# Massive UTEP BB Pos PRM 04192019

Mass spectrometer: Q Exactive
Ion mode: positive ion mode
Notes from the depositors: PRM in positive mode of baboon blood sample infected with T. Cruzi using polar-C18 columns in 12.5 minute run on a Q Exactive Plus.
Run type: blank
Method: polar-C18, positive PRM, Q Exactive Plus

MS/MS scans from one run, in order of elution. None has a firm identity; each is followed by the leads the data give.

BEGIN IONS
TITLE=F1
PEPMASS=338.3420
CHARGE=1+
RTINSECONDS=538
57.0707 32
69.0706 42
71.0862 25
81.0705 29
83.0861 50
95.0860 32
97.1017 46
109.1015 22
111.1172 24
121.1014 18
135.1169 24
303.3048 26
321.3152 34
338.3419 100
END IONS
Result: C22H44NO+; most likely C22H43NO as [M+H]+. No structure assigned. Class: Fatty Acyls. Confidence 0.95.
Fragment ions: m/z 57.0707 C4H9+; m/z 69.0706 C5H9+; m/z 71.0862 C5H11+; m/z 81.0705 C6H9+; m/z 83.0861 C6H11+; m/z 95.0860 C7H11+; m/z 97.1017 C7H13+; m/z 109.1015 C8H13+; m/z 111.1172 C8H15+; m/z 121.1014 C9H13+; m/z 135.1169 C10H15+; m/z 303.3048 C22H39+; m/z 321.3152 C22H41O+; m/z 338.3419 C22H44NO+ (precursor)

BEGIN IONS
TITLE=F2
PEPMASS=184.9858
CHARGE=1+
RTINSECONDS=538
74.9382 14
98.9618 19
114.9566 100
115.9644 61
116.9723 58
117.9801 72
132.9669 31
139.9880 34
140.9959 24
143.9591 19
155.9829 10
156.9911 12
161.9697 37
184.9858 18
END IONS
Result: Reads as inorganic or metal-containing ion. Confidence 0.80.

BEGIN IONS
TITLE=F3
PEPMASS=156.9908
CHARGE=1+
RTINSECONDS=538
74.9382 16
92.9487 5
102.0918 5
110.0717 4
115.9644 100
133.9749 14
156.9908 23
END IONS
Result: Reads as inorganic or metal-containing ion. Confidence 0.80.

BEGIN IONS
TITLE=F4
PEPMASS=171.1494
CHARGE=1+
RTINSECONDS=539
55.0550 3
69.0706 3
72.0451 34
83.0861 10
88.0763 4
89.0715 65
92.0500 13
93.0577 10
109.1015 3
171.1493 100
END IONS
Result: [M+H]+ of C9H18N2O; best candidate, uncertain: 3-Cyclohexyl-1,1-dimethylurea, CN(C)C(=O)NC1CCCCC1. Confidence 0.53.
Fragment ions: m/z 55.0550 C4H7+; m/z 69.0706 C5H9+; m/z 72.0451 C3H6NO+; m/z 83.0861 C6H11+; m/z 88.0763 C4H10NO+; m/z 89.0715 C3H9N2O+; m/z 92.0500 C6H6N+; m/z 93.0577 C6H7N+•; m/z 109.1015 C8H13+; m/z 171.1493 C9H19N2O+ (precursor)
Candidates for C9H18N2O [M+H]+, with the chance of each: 3-Cyclohexyl-1,1-dimethylurea, CN(C)C(=O)NC1CCCCC1: 0.53; something else: 0.47

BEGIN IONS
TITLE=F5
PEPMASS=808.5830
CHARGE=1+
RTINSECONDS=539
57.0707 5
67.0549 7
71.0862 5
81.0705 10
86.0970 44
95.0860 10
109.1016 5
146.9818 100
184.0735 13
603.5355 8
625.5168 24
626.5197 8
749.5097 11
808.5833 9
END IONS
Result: C44H84NNaO8P+; most likely C44H84NO8P as [M+Na]+. No structure assigned. Class: Glycerophospholipids. Confidence 0.70.
Fragment ions: m/z 57.0707 C4H9+; m/z 67.0549 C5H7+; m/z 71.0862 C5H11+; m/z 81.0705 C6H9+; m/z 86.0970 C5H12N+; m/z 95.0860 C7H11+; m/z 109.1016 C8H13+; m/z 146.9818 C2H5NaO4P+; m/z 749.5097 C41H75NaO8P+; m/z 808.5833 C44H84NNaO8P+ (precursor)

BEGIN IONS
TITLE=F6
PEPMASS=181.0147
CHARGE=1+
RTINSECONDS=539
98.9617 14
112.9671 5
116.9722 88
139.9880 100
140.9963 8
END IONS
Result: Reads as inorganic or metal-containing ion. Confidence 0.80.

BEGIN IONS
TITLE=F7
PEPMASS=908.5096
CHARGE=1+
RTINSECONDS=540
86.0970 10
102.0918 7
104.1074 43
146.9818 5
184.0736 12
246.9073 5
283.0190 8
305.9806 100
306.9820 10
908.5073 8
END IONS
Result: Fragments with one fitting formula: 104.1074 C5H14NO+, 102.0918 C5H12NO+, 86.0970 C5H12N+. Often a marker: 104.1074 (choline); isomers are possible. No confident formula. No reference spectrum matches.

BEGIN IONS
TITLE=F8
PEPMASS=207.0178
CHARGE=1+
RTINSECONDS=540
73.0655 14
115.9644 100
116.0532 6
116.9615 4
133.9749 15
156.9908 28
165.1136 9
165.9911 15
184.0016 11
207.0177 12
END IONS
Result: Reads as inorganic or metal-containing ion. This scan alone may not settle the call. Confidence 0.78.

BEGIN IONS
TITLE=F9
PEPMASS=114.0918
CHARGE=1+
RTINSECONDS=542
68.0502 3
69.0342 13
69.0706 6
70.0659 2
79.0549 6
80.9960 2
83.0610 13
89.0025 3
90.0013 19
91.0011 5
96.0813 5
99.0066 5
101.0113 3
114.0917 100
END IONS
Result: Tentative composition C6H12NO+.

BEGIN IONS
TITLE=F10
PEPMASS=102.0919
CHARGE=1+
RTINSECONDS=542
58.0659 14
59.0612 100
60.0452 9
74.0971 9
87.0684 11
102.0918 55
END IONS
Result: The ion is C5H12NO+.

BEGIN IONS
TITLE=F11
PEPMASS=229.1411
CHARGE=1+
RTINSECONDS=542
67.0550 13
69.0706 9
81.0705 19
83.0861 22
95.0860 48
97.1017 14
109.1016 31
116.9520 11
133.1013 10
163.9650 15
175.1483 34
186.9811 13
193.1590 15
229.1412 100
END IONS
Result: No confident formula. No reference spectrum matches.

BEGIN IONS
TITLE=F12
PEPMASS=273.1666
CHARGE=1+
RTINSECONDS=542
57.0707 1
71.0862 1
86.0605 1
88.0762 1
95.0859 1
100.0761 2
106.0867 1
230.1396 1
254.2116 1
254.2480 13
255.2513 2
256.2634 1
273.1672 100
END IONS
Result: Fragments with one fitting formula: 106.0867 C4H12NO2+, 95.0859 C7H11+, 71.0862 C5H11+, 57.0707 C4H9+. No confident formula. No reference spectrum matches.

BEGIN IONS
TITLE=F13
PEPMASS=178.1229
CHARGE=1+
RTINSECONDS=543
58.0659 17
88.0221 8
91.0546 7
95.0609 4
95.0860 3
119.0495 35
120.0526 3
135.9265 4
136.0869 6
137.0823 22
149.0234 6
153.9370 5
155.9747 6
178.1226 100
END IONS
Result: C11H16NO+; most likely C11H16NO as [M]+. No structure assigned.

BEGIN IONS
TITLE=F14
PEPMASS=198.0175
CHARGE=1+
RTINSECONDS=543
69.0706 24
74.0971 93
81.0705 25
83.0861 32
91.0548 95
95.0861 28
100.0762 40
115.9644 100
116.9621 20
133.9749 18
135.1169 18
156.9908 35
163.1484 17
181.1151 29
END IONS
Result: No confident formula. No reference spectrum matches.

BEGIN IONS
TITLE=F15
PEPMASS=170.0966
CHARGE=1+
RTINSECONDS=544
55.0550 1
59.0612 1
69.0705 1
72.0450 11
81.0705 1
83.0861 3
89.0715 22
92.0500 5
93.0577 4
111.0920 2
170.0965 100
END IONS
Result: The ion is C12H12N+.

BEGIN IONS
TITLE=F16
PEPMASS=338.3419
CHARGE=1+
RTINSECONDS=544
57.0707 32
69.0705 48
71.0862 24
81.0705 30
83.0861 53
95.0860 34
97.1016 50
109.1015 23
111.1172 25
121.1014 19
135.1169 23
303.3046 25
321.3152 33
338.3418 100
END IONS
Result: C22H44NO+; most likely C22H43NO as [M+H]+. No structure assigned. Class: Fatty Acyls. Confidence 0.95.
Fragment ions: m/z 57.0707 C4H9+; m/z 69.0705 C5H9+; m/z 71.0862 C5H11+; m/z 81.0705 C6H9+; m/z 83.0861 C6H11+; m/z 95.0860 C7H11+; m/z 97.1016 C7H13+; m/z 109.1015 C8H13+; m/z 111.1172 C8H15+; m/z 121.1014 C9H13+; m/z 135.1169 C10H15+; m/z 303.3046 C22H39+; m/z 321.3152 C22H41O+; m/z 338.3418 C22H44NO+ (precursor)

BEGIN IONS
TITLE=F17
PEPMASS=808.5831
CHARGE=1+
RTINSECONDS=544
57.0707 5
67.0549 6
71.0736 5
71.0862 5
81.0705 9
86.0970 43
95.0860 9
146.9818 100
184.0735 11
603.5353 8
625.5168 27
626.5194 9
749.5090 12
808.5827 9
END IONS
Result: C44H84NNaO8P+; most likely C44H84NO8P as [M+Na]+. No structure assigned. Confidence 0.74.
Fragment ions: m/z 57.0707 C4H9+; m/z 67.0549 C5H7+; m/z 71.0862 C5H11+; m/z 81.0705 C6H9+; m/z 86.0970 C5H12N+; m/z 95.0860 C7H11+; m/z 146.9818 C2H5NaO4P+; m/z 749.5090 C41H75NaO8P+; m/z 808.5827 C44H84NNaO8P+ (precursor)

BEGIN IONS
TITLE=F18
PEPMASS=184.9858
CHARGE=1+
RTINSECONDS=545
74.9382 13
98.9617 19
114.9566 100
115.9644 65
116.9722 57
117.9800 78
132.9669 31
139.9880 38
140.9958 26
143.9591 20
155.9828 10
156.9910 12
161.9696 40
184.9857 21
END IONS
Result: Reads as inorganic or metal-containing ion. Confidence 0.80.

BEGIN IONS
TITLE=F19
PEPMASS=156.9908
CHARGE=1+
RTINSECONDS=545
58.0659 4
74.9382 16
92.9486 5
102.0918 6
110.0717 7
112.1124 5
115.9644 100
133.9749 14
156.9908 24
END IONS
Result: Reads as inorganic or metal-containing ion. Confidence 0.80.

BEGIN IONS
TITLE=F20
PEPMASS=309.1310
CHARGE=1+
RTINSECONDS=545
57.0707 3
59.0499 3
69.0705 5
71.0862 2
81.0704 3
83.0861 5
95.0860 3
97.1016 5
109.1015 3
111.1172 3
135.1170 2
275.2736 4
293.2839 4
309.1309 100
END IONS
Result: Tentative composition C11H21N2O8+. This spectrum alone may not be enough to confirm it. Confidence 0.55.
Fragment ions: m/z 57.0707 C4H9+; m/z 59.0499 C3H7O+; m/z 69.0705 C5H9+; m/z 71.0862 C5H11+; m/z 81.0704 C6H9+; m/z 83.0861 C6H11+; m/z 95.0860 C7H11+; m/z 97.1016 C7H13+; m/z 109.1015 C8H13+; m/z 111.1172 C8H15+; m/z 135.1170 C10H15+; m/z 309.1309 C11H21N2O8+ (precursor)
Candidates for C11H20N2O8 [M+H]+, with the chance of each: NC(=O)CCC(NCC(=O)C(O)C(O)C(O)CO)C(=O)O: 0.26; something else: 0.74

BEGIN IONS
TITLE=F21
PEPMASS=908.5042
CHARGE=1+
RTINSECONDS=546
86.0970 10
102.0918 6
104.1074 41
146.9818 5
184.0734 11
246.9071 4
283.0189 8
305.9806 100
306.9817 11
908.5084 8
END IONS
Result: Fragments with one fitting formula: 104.1074 C5H14NO+, 102.0918 C5H12NO+, 86.0970 C5H12N+. Often a marker: 104.1074 (choline); isomers are possible. No confident formula. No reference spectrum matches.

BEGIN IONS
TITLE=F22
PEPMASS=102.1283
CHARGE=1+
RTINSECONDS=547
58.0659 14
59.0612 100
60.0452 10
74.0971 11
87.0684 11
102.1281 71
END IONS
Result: The ion is C6H16N+.

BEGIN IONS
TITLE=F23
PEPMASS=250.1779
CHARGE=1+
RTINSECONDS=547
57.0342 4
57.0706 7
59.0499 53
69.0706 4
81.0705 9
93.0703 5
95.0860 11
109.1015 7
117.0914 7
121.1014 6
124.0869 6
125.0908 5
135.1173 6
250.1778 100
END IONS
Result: Tentatively 13-aminotridec-8-enoic acid, NCCCCC=CCCCCCCC(=O)O or a related isomer (C13H25NO2, [M+Na]+). Class: Fatty Acyls. This ion alone may not settle the call. Confidence 0.61.
Fragment ions: m/z 57.0342 C3H5O+; m/z 57.0706 C4H9+; m/z 59.0499 C3H7O+; m/z 69.0706 C5H9+; m/z 81.0705 C6H9+; m/z 93.0703 C7H9+; m/z 95.0860 C7H11+; m/z 109.1015 C8H13+; m/z 117.0914 C6H13O2+; m/z 121.1014 C9H13+; m/z 135.1173 C10H15+; m/z 250.1778 C13H25NNaO2+ (precursor)

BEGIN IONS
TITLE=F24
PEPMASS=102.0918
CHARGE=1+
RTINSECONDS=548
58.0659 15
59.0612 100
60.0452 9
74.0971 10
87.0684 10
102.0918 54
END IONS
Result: Tentative composition C5H12NO+.

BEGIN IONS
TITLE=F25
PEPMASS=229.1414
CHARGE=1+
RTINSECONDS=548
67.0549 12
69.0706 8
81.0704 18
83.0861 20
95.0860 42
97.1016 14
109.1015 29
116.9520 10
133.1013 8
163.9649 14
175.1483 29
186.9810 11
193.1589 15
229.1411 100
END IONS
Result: No confident formula. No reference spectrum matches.

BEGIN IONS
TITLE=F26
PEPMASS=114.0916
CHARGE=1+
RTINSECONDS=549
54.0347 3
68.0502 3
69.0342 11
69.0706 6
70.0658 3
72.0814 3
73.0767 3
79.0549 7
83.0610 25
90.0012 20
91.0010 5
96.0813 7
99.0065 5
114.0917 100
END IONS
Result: Tentative composition C6H12NO+.

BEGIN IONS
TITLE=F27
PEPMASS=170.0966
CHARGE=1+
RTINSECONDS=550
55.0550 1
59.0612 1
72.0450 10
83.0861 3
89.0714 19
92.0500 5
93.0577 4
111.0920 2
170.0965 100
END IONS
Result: The ion is C12H12N+.

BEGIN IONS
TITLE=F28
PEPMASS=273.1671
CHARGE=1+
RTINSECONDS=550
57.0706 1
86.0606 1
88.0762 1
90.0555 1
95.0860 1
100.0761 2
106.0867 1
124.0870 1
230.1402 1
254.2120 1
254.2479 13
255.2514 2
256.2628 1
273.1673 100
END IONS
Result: Fragments with one fitting formula: 106.0867 C4H12NO2+, 100.0761 C5H10NO+, 95.0860 C7H11+, 57.0706 C4H9+. No confident formula. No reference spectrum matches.

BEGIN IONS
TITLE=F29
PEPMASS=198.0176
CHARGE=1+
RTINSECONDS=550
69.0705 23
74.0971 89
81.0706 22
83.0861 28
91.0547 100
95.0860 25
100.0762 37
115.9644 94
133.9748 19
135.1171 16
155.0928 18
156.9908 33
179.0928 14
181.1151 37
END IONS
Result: No confident formula. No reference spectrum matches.
